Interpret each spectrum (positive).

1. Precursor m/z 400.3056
81.071|164 <C6H9+>
89.060|343
93.070|134 <C7H9+>
95.086|231 <C7H11+>
109.102|175 <C8H13+>
121.065|591 <C8H9O+>
121.102|141 <C9H13+>
133.086|185
135.117|139 <C10H15+>
137.096|179 <C9H13O+>
165.091|425 <C10H13O2+>
199.073|137
271.154|710 <C14H23O5+>
305.248|274 <C20H33O2+ loss of C2H9NO3>
315.231|300
333.242|1000
351.253|291 <C21H35O4+ loss of CH7NO>
369.263|136
Assignment: Likely formula C22H38O5 ([M+NH4]+, ion C22H42NO5+). Estimated probability 0.95. RT 10.5 min.

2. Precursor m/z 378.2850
85.065|92 <C5H9O+>
95.050|314 <C6H7O+>
95.086|68 <C7H11+>
97.065|64 <C6H9O+>
107.086|70 <C8H11+>
113.060|529 <C6H9O2+>
127.076|1000 <C7H11O2+>
129.018|739 <C5H5O4+>
131.070|99 <C6H11O3+>
135.117|303 <C10H15+>
145.086|267 <C7H13O3+>
153.128|490 <C10H17O+>
157.013|60
185.081|641 <C9H13O4+>
185.154|239 <C11H21O2+>
259.154|125
265.180|412 <C16H25O3+>
297.206|697 <C17H29O4+ loss of C2H11NO2>
Assignment: Likely formula C19H36O6 ([M+NH4]+, ion C19H40NO6+). This scan alone may not settle the call. Estimated probability 0.88. RT 10.5 min.

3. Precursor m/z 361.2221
81.070|76 <C6H9+>
85.065|120 <C5H9O+>
91.055|80 <C7H7+>
95.086|141 <C7H11+>
105.070|73 <C8H9+>
107.086|100 <C8H11+>
109.102|137 <C8H13+>
121.101|71 <C9H13+>
129.018|1000 <C5H5O4+>
145.101|85 <C11H13+>
147.117|110 <C11H15+>
151.113|80 <C10H15O+>
161.064|82
169.102|75 <C13H13+>
185.081|421 <C9H13O4+>
241.157|65
280.140|77
298.212|68
Assignment: [M+H]+ of C18H32O7; best candidate, uncertain: Tributyl citrate, CCCCOC(=O)CC(O)(CC(=O)OCCCC)C(=O)OCCCC. Estimated probability 0.56. RT 10.6 min.
Structure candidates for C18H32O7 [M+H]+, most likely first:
56% Tributyl citrate, CCCCOC(=O)CC(O)(CC(=O)OCCCC)C(=O)OCCCC
9% tris(2-methylpropyl) 2-hydroxypropane-1,2,3-tricarboxylate, CC(C)COC(=O)CC(O)(CC(=O)OCC(C)C)C(=O)OCC(C)C
8% CCCCOC(=O)CC(O)(CC(=O)OCC(C)C)C(=O)OCC(C)C
7% CCCCOC(=O)CC(O)(CC(=O)OCC(C)C)C(=O)OCCCC
20% not listed

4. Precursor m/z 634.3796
89.060|441 <C4H9O2+>
91.058|1000
111.081|305 <C7H11O+>
125.096|383 <C8H13O+>
133.086|322 <C6H13O3+>
203.128|355 <C10H19O4+>
223.064|463 <C14H9NO2+•>
225.043|249 <C13H7NO3+•>
285.009|365 <C7H9O12+>
287.008|306
355.071|394
357.069|468
359.032|418
360.027|348
361.026|887
415.233|657 <C21H35O8+>
417.035|301
443.264|420
Assignment: The ion is C31H56NO12+. This scan alone may not settle the call. Estimated probability 0.97. RT 10.7 min.

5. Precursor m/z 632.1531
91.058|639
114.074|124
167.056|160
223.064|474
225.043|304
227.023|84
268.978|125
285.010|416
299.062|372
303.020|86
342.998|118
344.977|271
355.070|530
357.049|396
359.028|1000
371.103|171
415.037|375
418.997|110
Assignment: Reads as siloxane background ion. Estimated probability 0.95. RT 10.7 min.

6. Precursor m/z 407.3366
81.070|93 <C6H9+>
85.102|177 <C6H13+>
89.060|1000
95.050|159 <C6H7O+>
113.060|214 <C6H9O2+>
114.064|94
127.076|411 <C7H11O2+>
128.079|159
133.086|494
145.086|124 <C7H13O3+>
163.148|87 <C12H19+>
164.152|105
177.113|100
182.162|102
239.150|116 <C10H23O6+>
294.215|214
326.241|313
407.336|84 <C22H47O6+ precursor>
Assignment: [M+H]+ of C22H46O6; probably Laureth-5, CCCCCCCCCCCCOCCOCCOCCOCCOCCO or a near isomer. Estimated probability 0.76. RT 10.9 min.
Structure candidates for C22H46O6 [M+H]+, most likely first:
16% Laureth-5, CCCCCCCCCCCCOCCOCCOCCOCCOCCO
84% not listed

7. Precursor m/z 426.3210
81.070|203 <C6H9+>
93.071|285 <C7H9+>
95.086|286 <C7H11+>
107.086|333 <C8H11+>
109.102|334 <C8H13+>
121.102|220 <C9H13+>
125.096|286 <C8H13O+>
135.081|1000 <C9H11O+>
135.117|328 <C10H15+>
159.080|217 <C11H11O+>
191.108|297 <C12H15O2+>
193.122|445 <C12H17O2+>
247.206|559 <C17H27O+>
261.185|500
269.175|357 <C15H25O4+>
317.213|373
349.239|722 <C21H33O4+ loss of C3H11NO>
426.316|220
Assignment: Likely formula C24H40O5 ([M+NH4]+, ion C24H44NO5+). Estimated probability 0.71. RT 11.0 min.

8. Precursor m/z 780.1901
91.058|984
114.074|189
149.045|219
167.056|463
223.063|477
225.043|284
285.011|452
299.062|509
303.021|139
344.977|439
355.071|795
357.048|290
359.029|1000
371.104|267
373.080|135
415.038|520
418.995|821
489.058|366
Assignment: Reads as siloxane background ion. Estimated probability 0.95. RT 11.2 min.

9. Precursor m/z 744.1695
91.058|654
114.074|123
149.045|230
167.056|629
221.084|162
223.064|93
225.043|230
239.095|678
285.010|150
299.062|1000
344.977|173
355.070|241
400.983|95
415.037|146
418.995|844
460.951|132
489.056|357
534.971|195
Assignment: Reads as siloxane background ion. Estimated probability 0.95. RT 11.2 min.

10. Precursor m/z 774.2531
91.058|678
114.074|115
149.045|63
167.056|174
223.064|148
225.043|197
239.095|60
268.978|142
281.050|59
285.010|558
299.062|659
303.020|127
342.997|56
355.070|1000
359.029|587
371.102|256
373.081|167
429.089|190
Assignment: Reads as siloxane background ion. Estimated probability 0.95. RT 11.3 min.

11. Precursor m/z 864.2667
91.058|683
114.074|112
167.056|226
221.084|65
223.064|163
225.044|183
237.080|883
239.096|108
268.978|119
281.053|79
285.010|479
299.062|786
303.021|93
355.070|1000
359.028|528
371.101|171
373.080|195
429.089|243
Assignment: Reads as siloxane background ion. Estimated probability 0.95. RT 11.4 min.

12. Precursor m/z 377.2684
81.071|142 <C6H9+>
85.065|89 <C5H9O+>
93.071|83 <C7H9+>
95.086|172 <C7H11+>
107.086|132 <C8H11+>
121.101|88 <C9H13+>
135.117|419 <C10H15+>
153.128|252 <C10H17O+>
163.076|121 <C10H11O2+>
191.107|444 <C12H15O2+>
203.144|113 <C14H19O+>
231.159|307 <C12H23O4+>
259.191|95 <C14H27O4+>
261.185|1000 <C17H25O2+>
289.217|94 <C19H29O2+ loss of C4H8O2>
317.247|132
345.241|733
377.269|134 <C23H37O4+ precursor>
Assignment: Likely formula C23H36O4 ([M+H]+, ion C23H37O4+). Estimated probability 0.87. RT 11.5 min.

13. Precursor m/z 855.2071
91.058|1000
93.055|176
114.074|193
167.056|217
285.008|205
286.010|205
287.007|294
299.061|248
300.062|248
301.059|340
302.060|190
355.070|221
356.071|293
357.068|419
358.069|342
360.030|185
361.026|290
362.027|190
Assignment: Small ions: 93.055 C3H9O3+. RT 11.6 min.

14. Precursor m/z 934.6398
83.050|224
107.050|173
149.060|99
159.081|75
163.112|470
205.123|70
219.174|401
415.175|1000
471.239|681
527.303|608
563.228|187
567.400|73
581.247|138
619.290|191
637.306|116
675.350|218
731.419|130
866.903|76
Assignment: Best ion formula, uncertain: C56H88NO10+. RT 11.9 min.

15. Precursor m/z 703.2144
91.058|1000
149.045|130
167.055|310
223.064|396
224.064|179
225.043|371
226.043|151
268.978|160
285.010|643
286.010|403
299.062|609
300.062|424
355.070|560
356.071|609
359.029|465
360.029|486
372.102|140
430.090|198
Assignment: Reads as siloxane background ion. Estimated probability 0.95. RT 12.0 min.

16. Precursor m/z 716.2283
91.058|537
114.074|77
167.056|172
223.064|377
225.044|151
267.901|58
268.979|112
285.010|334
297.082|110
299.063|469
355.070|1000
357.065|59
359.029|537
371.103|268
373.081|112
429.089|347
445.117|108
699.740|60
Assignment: Reads as siloxane background ion. Estimated probability 0.95. RT 12.0 min.

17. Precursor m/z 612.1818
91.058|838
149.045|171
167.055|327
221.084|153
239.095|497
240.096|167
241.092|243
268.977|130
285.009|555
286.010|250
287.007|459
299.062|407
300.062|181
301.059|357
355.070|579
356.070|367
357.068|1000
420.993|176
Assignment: Small ions: 149.045 C5H9O5+. RT 12.1 min.

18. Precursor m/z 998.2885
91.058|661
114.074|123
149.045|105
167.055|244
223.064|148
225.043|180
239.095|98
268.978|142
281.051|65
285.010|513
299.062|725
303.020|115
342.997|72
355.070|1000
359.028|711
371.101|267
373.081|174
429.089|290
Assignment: Reads as siloxane background ion. Estimated probability 0.95. RT 12.3 min.

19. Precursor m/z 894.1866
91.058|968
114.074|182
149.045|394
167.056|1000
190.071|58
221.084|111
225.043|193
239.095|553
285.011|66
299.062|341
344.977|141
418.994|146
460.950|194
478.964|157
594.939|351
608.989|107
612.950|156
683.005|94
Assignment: Reads as siloxane background ion. Estimated probability 0.95. RT 12.4 min.

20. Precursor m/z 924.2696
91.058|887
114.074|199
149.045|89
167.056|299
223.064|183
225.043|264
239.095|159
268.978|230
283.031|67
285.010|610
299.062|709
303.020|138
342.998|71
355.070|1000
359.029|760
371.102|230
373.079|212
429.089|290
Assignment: Reads as siloxane background ion. Estimated probability 0.95. RT 12.5 min.

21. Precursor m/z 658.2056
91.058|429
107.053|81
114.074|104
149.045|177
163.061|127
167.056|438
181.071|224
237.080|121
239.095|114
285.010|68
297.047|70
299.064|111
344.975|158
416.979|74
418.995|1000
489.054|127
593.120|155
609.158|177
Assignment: Small ions: 163.061 C6H11O5+, 149.045 C5H9O5+. RT 12.7 min.

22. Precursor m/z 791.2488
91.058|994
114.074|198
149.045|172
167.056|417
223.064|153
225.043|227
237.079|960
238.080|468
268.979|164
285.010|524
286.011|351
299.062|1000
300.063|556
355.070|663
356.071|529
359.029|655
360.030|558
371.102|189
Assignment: Reads as siloxane background ion. Estimated probability 0.95. RT 12.8 min.

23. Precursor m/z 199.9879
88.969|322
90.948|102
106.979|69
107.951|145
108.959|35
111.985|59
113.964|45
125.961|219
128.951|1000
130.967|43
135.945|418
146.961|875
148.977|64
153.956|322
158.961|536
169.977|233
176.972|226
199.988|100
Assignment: Reads as inorganic or metal-containing ion. Estimated probability 0.80. RT 13.5 min.

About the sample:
MS platform: Q Exactive
Method: acidic mobile phase
Run type: pooled QC
Dataset: 2D-DOM I
